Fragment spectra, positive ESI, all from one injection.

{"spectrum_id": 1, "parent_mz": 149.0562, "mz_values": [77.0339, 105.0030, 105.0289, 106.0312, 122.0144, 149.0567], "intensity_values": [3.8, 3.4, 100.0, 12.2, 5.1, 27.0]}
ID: Ion C7H10NaO2+, likely [M+Na]+ of C7H10O2; structure open. This scan alone may not settle the call. Confidence 0.72. Observed at 1 s.
Annotated peaks: 105.0289 = C5H6NaO+ (C2H4O lost) | 149.0567 = C7H10NaO2+ precursor

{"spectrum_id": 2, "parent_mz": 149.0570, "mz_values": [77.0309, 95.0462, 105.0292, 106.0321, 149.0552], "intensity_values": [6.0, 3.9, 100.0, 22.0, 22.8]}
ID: Ion C7H10NaO2+, likely [M+Na]+ of C7H10O2; structure open. This scan alone may not settle the call. Confidence 0.72. Observed at 2 s.
Annotated peaks: 105.0292 = C5H6NaO+ (C2H4O lost) | 149.0552 = C7H10NaO2+ precursor

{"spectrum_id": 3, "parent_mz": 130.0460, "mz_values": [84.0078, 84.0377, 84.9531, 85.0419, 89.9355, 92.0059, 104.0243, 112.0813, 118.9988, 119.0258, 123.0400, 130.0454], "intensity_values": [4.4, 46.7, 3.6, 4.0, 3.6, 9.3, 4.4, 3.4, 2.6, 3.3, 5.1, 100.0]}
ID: Ion formula probably C3H9NNaO3+. This scan alone may not settle the call. Observed at 16 s.

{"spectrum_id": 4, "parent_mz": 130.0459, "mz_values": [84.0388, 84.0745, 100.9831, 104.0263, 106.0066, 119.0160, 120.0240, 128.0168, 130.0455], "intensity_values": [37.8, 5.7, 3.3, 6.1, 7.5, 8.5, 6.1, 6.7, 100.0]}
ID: Ion formula probably C3H9NNaO3+. This scan alone may not settle the call. Observed at 17 s.

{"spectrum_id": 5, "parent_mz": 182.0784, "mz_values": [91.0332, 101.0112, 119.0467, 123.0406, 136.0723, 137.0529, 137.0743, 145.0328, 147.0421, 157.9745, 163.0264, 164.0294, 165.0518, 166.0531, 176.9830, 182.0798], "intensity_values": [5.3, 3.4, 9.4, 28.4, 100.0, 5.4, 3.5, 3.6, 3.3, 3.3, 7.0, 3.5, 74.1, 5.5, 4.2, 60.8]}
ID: Ion formula probably C7H13NNaO3+. This scan alone may not settle the call. Confidence 0.81. Observed at 20 s.
Annotated peaks: 119.0467 = C6H8NaO+ (CH5NO2 lost) | 123.0406 = C5H8NaO2+ (C2H5NO lost) | 136.0723 = C6H11NNaO+ (CH2O2 lost) | 165.0518 = C7H10NaO3+ (NH3 lost) | 182.0798 = C7H13NNaO3+ precursor

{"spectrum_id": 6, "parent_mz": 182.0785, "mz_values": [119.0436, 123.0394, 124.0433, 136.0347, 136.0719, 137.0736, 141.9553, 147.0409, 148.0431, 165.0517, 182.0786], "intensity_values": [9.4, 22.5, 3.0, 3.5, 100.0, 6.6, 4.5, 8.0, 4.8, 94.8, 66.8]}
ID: Ion formula probably C7H13NNaO3+. This scan alone may not settle the call. Confidence 0.81. Observed at 21 s.
Annotated peaks: 123.0394 = C5H8NaO2+ (C2H5NO lost) | 136.0719 = C6H11NNaO+ (CH2O2 lost) | 165.0517 = C7H10NaO3+ (NH3 lost) | 182.0786 = C7H13NNaO3+ precursor

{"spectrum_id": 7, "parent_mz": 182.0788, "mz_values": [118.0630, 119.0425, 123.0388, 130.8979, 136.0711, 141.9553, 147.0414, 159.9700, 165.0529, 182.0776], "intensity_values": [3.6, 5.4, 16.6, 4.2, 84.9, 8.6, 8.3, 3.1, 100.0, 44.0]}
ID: Ion formula probably C7H13NNaO3+. This scan alone may not settle the call. Confidence 0.81. Observed at 23 s.
Annotated peaks: 136.0711 = C6H11NNaO+ (CH2O2 lost) | 165.0529 = C7H10NaO3+ (NH3 lost) | 182.0776 = C7H13NNaO3+ precursor

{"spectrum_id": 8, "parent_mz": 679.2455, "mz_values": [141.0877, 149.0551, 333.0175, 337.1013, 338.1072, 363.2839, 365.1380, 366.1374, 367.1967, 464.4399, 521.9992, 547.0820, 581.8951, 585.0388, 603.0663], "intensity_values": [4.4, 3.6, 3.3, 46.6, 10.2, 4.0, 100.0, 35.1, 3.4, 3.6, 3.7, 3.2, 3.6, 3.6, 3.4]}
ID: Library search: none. Formula: undetermined. Observed at 32 s.

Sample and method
Sample origin: Homo sapiens
Instrument: maXis
Study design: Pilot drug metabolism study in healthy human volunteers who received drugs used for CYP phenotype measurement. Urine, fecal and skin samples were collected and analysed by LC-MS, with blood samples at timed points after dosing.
Material: skin
Clinical group: healthy
Study: DrugMetabolism
Accession: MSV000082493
